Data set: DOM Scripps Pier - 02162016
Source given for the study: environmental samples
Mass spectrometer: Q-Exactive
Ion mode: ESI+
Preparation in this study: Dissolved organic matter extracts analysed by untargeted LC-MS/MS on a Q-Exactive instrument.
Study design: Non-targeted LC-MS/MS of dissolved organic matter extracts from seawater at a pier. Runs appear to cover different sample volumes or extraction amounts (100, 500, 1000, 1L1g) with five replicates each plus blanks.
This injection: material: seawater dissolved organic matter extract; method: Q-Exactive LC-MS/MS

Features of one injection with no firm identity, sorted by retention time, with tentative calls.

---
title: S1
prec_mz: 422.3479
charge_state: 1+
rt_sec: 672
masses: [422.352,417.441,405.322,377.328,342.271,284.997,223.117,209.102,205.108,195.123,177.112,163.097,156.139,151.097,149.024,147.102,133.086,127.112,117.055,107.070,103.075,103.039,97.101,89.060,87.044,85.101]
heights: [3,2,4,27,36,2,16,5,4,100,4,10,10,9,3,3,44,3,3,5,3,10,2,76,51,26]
assignment: ["C22H48NO6+ precursor",null,null,"C21H45O5+",null,null,"C9H19O6+","C8H17O6+","C9H17O5+","C8H19O5+",null,"C7H15O4+","C9H18NO+","C6H15O4+",null,null,null,null,null,"C4H11O3+",null,"C4H7O3+",null,null,"C4H7O2+","C6H13+"]
C22H48NO6+; most likely C22H44O6 as [M+NH4]+. No structure assigned. Likely class: Carboxylic acids and derivatives.
Candidates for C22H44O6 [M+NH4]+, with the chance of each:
CCCCCCCCCCCCCOCCOCCOCCOCCOC=O (in silico) (0.12)
other (0.88)

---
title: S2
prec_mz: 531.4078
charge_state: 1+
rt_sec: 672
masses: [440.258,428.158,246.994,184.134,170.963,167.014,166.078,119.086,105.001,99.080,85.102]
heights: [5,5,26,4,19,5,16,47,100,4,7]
assignment: [null,null,null,null,null,null,null,"C9H11+","C3H5O2S+","C6H11O+","C6H13+"]
[M+H]+ of C30H58O5S; probably CCCCCCCCCCCCOC(=O)CCSCCC(=O)OCCCCCCC(O)CCCCC or a near isomer. A better scan would help confirm this.
Candidates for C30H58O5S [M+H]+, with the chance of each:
Didodecyl 3,3'-sulphinylbispropionate, CCCCCCCCCCCCOC(=O)CC[S+]([O-])CCC(=O)OCCCCCCCCCCCC (0.30)
CCCCCCCCCCCCOC(=O)CCSCC(O)C(=O)OCCCCCCCCCCCC (0.10)
CCCCCCCCCCCCOC(=O)CCSCCC(=O)OCCCCCCC(O)CCCCC (0.07)
CCCCCCCCCCCCOC(=O)CCSCCC(=O)OCCCCCCCCCCCCO (in silico) (0.05)
other (0.48)

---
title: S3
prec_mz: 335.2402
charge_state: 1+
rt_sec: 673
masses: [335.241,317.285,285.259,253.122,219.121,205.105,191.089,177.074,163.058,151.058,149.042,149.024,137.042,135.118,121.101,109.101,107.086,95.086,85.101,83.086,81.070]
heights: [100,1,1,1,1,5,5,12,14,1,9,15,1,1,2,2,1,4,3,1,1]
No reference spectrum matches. No confident formula. By mass alone: 135.118 C10H15+, 121.101 C9H13+, 109.101 C8H13+, 107.086 C8H11+, 95.086 C7H11+, 85.101 C6H13+, 83.086 C6H11+, 81.070 C6H9+.

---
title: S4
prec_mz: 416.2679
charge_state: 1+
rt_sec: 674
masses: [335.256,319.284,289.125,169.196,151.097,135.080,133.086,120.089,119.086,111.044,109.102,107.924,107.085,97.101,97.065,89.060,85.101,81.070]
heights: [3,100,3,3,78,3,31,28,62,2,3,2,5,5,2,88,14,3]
assignment: [null,"C18H39O4+",null,null,"C6H15O4+",null,"C6H13O3+",null,"C9H11+",null,null,null,"C8H11+","C7H13+",null,"C4H9O2+","C6H13+",null]
[M+NH4]+ of C18H38O7S; a weak lead is 2-[2-(2-dodecoxyethoxy)ethoxy]ethyl hydrogen sulfate, CCCCCCCCCCCCOCCOCCOCCOS(=O)(=O)O or something close to it.
Candidates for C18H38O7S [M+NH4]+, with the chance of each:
2-[2-(2-dodecoxyethoxy)ethoxy]ethyl hydrogen sulfate, CCCCCCCCCCCCOCCOCCOCCOS(=O)(=O)O (0.64)
other (0.36)

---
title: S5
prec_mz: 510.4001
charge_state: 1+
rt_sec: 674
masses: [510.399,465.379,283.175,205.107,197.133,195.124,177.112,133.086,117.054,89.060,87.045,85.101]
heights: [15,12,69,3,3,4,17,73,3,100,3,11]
assignment: ["C26H56NO8+ precursor","C25H53O7+","C12H27O7+",null,null,"C8H19O5+","C8H17O4+","C6H13O3+",null,"C4H9O2+",null,"C6H13+"]
C26H56NO8+; most likely C26H52O8 as [M+NH4]+. No structure assigned.

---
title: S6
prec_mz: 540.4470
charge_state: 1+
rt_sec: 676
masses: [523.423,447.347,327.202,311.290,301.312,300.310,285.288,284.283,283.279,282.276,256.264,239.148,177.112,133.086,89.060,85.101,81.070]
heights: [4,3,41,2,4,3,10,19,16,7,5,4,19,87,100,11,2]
assignment: [null,null,"C14H31O8+",null,null,null,null,null,null,null,"C16H34NO+",null,null,null,null,"C6H13+",null]
[M+NH4]+ of C28H58O8; a weak lead is CCCCCCCCCCCCCCOCCOCCOCCOCCOCCOCCOCCO or something close to it. Likely class: Organooxygen compounds. A better scan would help confirm this.
Candidates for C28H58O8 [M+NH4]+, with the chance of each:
CCCCCCCCCCCCCCOCCOCCOCCOCCOCCOCCOCCO (0.55)
other (0.45)

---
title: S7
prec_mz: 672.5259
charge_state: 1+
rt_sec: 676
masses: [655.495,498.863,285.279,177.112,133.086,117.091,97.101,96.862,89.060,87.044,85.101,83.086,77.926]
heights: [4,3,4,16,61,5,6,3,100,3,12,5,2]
assignment: [null,null,"C18H37O2+","C8H17O4+","C6H13O3+","C6H13O2+","C7H13+",null,"C4H9O2+",null,"C6H13+","C6H11+",null]
[M+NH4]+ of C34H70O11; a weak lead is CCCCCCCCCCCCCCOCCOCCOCCOCCOCCOCCOCCOCCOCCOCCO or something close to it. Likely class: Organooxygen compounds.
Candidates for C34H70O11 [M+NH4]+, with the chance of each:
CCCCCCCCCCCCCCOCCOCCOCCOCCOCCOCCOCCOCCOCCOCCO (0.57)
other (0.43)

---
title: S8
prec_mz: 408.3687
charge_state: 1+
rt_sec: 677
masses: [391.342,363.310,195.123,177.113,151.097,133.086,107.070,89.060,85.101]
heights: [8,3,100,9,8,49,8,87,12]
assignment: ["C22H47O5+",null,"C8H19O5+",null,"C6H15O4+",null,"C4H11O3+",null,"C6H13+"]
[M+NH4]+ of C22H46O5; a weak lead is 2-[2-[2-(2-tetradecoxyethoxy)ethoxy]ethoxy]ethanol, CCCCCCCCCCCCCCOCCOCCOCCOCCO or something close to it. Likely class: Organooxygen compounds.
Candidates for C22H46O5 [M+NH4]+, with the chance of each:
2-[2-[2-(2-tetradecoxyethoxy)ethoxy]ethoxy]ethanol, CCCCCCCCCCCCCCOCCOCCOCCOCCO (0.64)
other (0.36)

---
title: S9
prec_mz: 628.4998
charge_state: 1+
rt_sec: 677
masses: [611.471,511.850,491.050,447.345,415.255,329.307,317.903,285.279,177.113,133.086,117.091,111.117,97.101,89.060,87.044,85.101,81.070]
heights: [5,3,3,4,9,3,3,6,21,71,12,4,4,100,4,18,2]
assignment: [null,null,null,null,"C18H39O10+",null,null,"C18H37O2+","C8H17O4+","C6H13O3+","C6H13O2+",null,null,"C4H9O2+",null,"C6H13+",null]
[M+NH4]+ of C32H66O10; a weak lead is CCCCCCCCCCCCCCOCCOCCOCCOCCOCCOCCOCCOCCOCCO or something close to it. Likely class: Organooxygen compounds.
Candidates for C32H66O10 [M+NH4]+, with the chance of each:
CCCCCCCCCCCCCCOCCOCCOCCOCCOCCOCCOCCOCCOCCO (0.69)
other (0.31)

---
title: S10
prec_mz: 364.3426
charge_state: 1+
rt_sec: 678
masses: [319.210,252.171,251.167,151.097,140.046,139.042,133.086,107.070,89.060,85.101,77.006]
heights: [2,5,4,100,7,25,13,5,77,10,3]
assignment: [null,null,null,"C6H15O4+",null,null,null,"C4H11O3+",null,"C6H13+",null]
[M+NH4]+ of C20H42O4; a weak lead is 2-[2-(2-tetradecoxyethoxy)ethoxy]ethanol, CCCCCCCCCCCCCCOCCOCCOCCO or something close to it. Likely class: Organooxygen compounds.
Candidates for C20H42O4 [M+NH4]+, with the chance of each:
2-[2-(2-tetradecoxyethoxy)ethoxy]ethanol, CCCCCCCCCCCCCCOCCOCCOCCO (0.52)
2-[2-(2-tetradecan-2-yloxyethoxy)ethoxy]ethanol, CCCCCCCCCCCCC(C)OCCOCCOCCO (0.07)
other (0.41)

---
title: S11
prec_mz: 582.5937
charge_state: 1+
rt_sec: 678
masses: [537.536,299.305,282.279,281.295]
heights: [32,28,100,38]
assignment: ["C34H69N2O2+","C18H39N2O+","C18H36NO+","C18H37N2+"]
[M+NH4]+ of C36H72N2O2; a weak lead is N-[2-(hexadecanoylamino)ethyl]octadecanamide, CCCCCCCCCCCCCCCCCC(=O)NCCNC(=O)CCCCCCCCCCCCCCC or something close to it.
Candidates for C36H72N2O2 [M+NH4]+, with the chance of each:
N-[2-(hexadecanoylamino)ethyl]octadecanamide, CCCCCCCCCCCCCCCCCC(=O)NCCNC(=O)CCCCCCCCCCCCCCC (0.65)
other (0.35)

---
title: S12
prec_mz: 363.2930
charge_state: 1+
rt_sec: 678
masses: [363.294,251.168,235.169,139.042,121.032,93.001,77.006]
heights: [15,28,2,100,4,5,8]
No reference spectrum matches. Candidate ion formulas, none certain: C20H43O3S+ (90% of fragment height). If right, neutral C20H42O3S, [M+H]+. Assuming C20H43O3S+: fragments: 251.168 C12H27O3S+, 139.042 C4H11O3S+, 93.001 C2H5O2S+, 77.006 C2H5OS+.

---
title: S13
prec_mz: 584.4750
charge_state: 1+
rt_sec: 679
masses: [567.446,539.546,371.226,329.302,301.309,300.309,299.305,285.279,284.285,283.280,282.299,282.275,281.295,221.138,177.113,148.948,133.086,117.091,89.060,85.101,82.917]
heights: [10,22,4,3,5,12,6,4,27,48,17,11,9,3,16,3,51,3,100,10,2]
assignment: ["C30H63O9+",null,null,null,null,null,null,null,null,null,null,null,null,null,"C8H17O4+",null,"C6H13O3+",null,"C4H9O2+","C6H13+",null]
[M+NH4]+ of C30H62O9; a weak lead is CCCCCCCCCCCCCCOCCOCCOCCOCCOCCOCCOCCOCCO or something close to it. Likely class: Organooxygen compounds.
Candidates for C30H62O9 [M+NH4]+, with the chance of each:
CCCCCCCCCCCCCCOCCOCCOCCOCCOCCOCCOCCOCCO (0.55)
CCCCCCCCCCCCOCC(C)OCC(C)OCCOCCOCCOCCOCCOCCO (0.06)
other (0.39)

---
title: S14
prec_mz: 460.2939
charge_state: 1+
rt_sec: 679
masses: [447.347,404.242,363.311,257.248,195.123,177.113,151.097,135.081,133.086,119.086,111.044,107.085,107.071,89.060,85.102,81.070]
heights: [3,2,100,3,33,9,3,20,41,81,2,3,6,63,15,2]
assignment: [null,null,"C20H43O5+",null,"C8H19O5+","C8H17O4+",null,"C9H11O+","C6H13O3+","C9H11+",null,null,"C4H11O3+","C4H9O2+","C6H13+",null]
[M+NH4]+ of C20H42O8S; probably CCCCCCCCCCCCOCCOCCOCCOCCOS(=O)(=O)O or a near isomer. Likely class: Organic sulfuric acids and derivatives.
Candidates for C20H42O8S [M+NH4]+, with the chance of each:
CCCCCCCCCCCCOCCOCCOCCOCCOS(=O)(=O)O (0.73)
other (0.27)

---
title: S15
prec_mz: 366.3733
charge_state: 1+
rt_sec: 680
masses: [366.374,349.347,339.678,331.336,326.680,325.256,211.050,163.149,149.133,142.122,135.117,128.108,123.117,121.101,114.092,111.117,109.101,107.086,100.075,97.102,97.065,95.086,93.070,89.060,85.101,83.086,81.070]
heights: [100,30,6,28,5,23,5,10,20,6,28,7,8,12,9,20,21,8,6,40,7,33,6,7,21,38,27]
assignment: ["C24H48NO+ precursor","C24H45O+",null,"C24H43+",null,null,null,"C12H19+","C11H17+","C8H16NO+","C10H15+","C7H14NO+","C9H15+","C9H13+","C6H12NO+","C8H15+","C8H13+","C8H11+","C5H10NO+","C7H13+","C6H9O+","C7H11+","C7H9+",null,"C6H13+","C6H11+","C6H9+"]
C24H48NO+; most likely C24H47NO as [M+H]+. No structure assigned. Likely class: Fatty Acyls.

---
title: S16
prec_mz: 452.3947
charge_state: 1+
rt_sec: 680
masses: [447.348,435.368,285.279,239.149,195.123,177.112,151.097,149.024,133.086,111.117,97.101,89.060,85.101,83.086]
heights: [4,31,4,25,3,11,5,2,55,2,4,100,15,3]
assignment: [null,"C24H51O6+",null,"C10H23O6+",null,null,"C6H15O4+",null,null,null,null,null,"C6H13+",null]
[M+NH4]+ of C24H50O6; a weak lead is CCCCCCCCCCCCCCOCCOCCOCCOCCOCCO or something close to it. Likely class: Organooxygen compounds.
Candidates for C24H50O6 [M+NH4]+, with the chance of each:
CCCCCCCCCCCCCCOCCOCCOCCOCCOCCO (0.55)
other (0.45)

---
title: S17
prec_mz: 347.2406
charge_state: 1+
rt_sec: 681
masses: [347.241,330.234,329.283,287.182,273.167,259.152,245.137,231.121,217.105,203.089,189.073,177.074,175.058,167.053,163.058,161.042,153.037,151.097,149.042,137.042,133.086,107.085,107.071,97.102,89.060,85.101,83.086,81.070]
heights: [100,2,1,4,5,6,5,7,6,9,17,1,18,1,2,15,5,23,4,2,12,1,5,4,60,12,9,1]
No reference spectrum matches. No confident formula. By mass alone: 151.097 C6H15O4+, 133.086 C6H13O3+, 107.071 C4H11O3+, 97.102 C7H13+, 89.060 C4H9O2+, 85.101 C6H13+, 83.086 C6H11+. Often a marker: 133.086 (polyethylene glycol unit), 89.060 (polyethylene glycol unit); isomers are possible.

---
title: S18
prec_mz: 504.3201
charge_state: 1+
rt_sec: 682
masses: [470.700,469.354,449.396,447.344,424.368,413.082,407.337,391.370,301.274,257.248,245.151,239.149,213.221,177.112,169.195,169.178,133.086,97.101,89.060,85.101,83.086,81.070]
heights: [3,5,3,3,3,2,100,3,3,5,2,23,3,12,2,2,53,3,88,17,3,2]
assignment: [null,null,null,null,null,null,"C22H47O6+",null,null,"C16H33O2+",null,"C10H23O6+",null,"C8H17O4+",null,null,"C6H13O3+",null,"C4H9O2+","C6H13+",null,null]
[M+NH4]+ of C22H46O9S; probably C12-alkyl-5-ethoxy-sulfate, CCCCCCCCCCCCOCCOCCOCCOCCOCCOS(=O)(=O)O or a near isomer. Likely class: Organic sulfuric acids and derivatives.
Candidates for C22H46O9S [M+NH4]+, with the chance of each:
C12-alkyl-5-ethoxy-sulfate, CCCCCCCCCCCCOCCOCCOCCOCCOCCOS(=O)(=O)O (0.74)
other (0.26)

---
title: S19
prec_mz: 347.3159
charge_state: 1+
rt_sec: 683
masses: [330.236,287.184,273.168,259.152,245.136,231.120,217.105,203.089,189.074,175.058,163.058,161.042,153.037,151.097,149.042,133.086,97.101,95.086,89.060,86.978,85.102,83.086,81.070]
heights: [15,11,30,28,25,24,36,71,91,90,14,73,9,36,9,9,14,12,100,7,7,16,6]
C20H43O4+; most likely C20H42O4 as [M+H]+. No structure assigned.
